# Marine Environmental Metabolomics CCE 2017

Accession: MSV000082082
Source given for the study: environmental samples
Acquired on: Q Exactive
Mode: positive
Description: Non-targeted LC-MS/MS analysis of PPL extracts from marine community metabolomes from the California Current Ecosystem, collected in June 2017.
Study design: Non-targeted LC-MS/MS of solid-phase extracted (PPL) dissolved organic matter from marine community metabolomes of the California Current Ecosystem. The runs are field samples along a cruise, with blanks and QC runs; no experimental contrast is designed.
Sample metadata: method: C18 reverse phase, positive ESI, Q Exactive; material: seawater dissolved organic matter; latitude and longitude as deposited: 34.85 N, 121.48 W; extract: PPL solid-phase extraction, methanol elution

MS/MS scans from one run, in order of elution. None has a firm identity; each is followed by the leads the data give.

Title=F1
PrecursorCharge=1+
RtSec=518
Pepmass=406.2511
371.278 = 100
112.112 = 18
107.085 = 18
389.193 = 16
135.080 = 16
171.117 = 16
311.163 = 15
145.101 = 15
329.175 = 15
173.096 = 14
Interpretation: Low-mass fragments fit 135.080 C9H11O+, 112.112 C7H14N+, 107.085 C8H11+.

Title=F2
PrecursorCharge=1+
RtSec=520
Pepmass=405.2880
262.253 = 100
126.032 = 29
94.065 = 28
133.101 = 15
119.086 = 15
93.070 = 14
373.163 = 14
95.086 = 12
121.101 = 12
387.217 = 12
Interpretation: Low-mass fragments fit 121.101 C9H13+, 119.086 C9H11+, 95.086 C7H11+, 94.065 C6H8N+, 93.070 C7H9+.

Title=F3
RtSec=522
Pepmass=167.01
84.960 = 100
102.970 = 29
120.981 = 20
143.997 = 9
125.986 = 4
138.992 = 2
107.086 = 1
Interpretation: Likely calcium adduct ion: CaC3H8N2O2Na+. (p = 0.86)

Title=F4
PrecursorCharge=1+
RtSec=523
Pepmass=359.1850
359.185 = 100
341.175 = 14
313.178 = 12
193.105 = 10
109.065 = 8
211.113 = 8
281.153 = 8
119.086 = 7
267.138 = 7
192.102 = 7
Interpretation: Low-mass fragments fit 119.086 C9H11+, 109.065 C7H9O+.

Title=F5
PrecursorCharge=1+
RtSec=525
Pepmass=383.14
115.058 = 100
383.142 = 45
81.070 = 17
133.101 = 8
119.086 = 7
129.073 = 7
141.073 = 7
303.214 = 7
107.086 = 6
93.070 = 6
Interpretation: Low-mass fragments fit 119.086 C9H11+, 107.086 C8H11+, 93.070 C7H9+, 81.070 C6H9+.

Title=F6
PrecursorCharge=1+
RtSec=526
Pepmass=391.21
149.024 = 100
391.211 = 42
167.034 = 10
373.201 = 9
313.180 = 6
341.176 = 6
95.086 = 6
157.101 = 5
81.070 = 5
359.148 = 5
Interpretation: Low-mass fragments fit 95.086 C7H11+, 81.070 C6H9+.

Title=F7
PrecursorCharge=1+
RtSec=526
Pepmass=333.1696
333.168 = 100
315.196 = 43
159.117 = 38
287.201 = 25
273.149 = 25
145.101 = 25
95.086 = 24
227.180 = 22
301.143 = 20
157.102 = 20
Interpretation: Low-mass fragments fit 159.117 C12H15+, 95.086 C7H11+.

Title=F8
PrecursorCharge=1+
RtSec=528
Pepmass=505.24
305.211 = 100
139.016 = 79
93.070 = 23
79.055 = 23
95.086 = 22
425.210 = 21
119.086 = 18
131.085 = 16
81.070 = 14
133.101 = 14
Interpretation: Low-mass fragments fit 131.085 C10H11+, 119.086 C9H11+, 95.086 C7H11+, 93.070 C7H9+, 81.070 C6H9+, 79.055 C6H7+.

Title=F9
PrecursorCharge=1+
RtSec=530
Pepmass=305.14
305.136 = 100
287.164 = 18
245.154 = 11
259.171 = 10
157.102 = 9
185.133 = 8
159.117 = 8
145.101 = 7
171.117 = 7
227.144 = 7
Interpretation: Low-mass fragments fit 159.117 C12H15+.

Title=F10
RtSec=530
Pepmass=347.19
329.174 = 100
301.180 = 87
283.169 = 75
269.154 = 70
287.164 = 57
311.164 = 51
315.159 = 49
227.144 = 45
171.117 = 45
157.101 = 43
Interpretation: Likely calcium adduct ion: CaC16H34NO2Cl+. (p = 0.62)

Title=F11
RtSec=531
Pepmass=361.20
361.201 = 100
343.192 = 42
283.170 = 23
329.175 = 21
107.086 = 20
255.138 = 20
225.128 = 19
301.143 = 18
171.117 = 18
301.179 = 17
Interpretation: Low-mass fragments fit 107.086 C8H11+.

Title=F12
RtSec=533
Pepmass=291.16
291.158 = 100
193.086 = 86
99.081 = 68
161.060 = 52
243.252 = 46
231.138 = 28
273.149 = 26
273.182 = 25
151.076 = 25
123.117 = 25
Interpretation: Low-mass fragments fit 151.076 C9H11O2+, 123.117 C9H15+, 99.081 C6H11O+.

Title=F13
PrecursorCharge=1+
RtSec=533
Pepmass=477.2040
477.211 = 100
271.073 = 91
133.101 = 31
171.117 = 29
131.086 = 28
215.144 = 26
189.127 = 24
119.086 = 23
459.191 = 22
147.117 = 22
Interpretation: Low-mass fragments fit 147.117 C11H15+, 131.086 C10H11+, 119.086 C9H11+.

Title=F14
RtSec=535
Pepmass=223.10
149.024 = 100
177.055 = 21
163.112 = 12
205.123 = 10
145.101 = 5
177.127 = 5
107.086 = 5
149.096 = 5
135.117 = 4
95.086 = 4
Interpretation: Unassigned.

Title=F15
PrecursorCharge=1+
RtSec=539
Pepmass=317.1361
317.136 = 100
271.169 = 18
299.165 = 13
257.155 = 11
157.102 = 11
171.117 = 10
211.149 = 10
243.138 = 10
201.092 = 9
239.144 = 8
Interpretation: Unknown.

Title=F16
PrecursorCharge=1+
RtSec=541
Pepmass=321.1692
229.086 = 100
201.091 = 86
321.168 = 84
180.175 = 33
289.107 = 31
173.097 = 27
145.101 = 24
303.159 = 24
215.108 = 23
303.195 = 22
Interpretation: Not annotated.

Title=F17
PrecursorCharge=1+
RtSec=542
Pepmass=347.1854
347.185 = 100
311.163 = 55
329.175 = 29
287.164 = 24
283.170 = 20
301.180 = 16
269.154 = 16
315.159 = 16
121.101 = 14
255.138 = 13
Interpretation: Low-mass fragments fit 121.101 C9H13+.

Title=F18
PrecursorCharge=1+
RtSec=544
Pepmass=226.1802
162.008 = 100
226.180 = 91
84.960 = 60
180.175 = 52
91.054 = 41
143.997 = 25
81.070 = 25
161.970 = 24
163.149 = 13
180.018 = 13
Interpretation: Low-mass fragments fit 163.149 C12H19+, 81.070 C6H9+.

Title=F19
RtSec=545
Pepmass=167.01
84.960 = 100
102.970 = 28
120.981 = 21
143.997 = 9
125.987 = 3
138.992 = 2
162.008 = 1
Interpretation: Likely calcium adduct ion: CaC3H8N2O2Na+. (p = 0.86)

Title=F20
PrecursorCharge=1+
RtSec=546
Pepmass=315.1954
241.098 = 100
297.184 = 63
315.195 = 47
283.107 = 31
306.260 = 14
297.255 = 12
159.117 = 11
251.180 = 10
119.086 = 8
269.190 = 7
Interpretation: Low-mass fragments fit 159.117 C12H15+, 119.086 C9H11+.

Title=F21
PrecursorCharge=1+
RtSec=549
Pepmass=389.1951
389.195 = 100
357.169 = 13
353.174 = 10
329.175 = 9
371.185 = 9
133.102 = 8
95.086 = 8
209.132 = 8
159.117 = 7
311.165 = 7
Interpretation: Low-mass fragments fit 159.117 C12H15+, 95.086 C7H11+.

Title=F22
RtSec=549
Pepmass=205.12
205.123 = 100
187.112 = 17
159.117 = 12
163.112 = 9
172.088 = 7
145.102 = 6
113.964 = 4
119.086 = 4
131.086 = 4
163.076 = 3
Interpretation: Low-mass fragments fit 163.112 C11H15O+, 131.086 C10H11+.

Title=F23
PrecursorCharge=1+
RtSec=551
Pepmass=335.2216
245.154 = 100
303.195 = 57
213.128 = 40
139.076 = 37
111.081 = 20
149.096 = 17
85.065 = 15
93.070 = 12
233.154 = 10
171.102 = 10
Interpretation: Low-mass fragments fit 171.102 C9H15O3+, 149.096 C10H13O+, 139.076 C8H11O2+, 111.081 C7H11O+, 93.070 C7H9+, 85.065 C5H9O+.

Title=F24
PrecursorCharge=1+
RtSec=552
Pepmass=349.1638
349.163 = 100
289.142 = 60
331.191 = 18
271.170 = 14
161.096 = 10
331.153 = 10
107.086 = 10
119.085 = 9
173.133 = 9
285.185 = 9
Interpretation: Low-mass fragments fit 173.133 C13H17+, 119.085 C9H11+, 107.086 C8H11+.

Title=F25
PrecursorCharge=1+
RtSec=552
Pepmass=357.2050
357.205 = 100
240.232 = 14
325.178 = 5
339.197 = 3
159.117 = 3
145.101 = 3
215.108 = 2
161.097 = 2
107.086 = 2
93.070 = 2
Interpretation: Low-mass fragments fit 159.117 C12H15+, 107.086 C8H11+, 93.070 C7H9+.

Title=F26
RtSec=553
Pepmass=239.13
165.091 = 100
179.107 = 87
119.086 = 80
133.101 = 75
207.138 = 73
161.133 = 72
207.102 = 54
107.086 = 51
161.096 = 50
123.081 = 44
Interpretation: Low-mass fragments fit 161.133 C12H17+, 119.086 C9H11+, 107.086 C8H11+.

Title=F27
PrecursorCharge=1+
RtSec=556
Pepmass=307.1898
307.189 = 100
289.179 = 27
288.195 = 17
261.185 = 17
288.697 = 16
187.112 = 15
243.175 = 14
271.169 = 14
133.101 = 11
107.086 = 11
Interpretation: Low-mass fragments fit 107.086 C8H11+.

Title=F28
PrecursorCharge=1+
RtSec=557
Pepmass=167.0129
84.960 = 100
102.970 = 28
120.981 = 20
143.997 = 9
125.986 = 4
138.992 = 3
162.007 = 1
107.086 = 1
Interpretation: Reads as inorganic or metal-containing ion. (p = 0.80)

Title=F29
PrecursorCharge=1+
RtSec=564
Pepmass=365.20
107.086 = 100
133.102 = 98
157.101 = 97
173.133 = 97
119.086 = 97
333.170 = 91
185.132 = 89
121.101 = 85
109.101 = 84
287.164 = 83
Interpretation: Likely calcium adduct ion: CaC16H36NO3Cl+. (p = 0.51)

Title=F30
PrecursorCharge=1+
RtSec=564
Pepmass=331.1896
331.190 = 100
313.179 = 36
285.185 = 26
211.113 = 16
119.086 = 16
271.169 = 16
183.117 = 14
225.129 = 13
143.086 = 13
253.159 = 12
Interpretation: Low-mass fragments fit 143.086 C11H11+, 119.086 C9H11+.
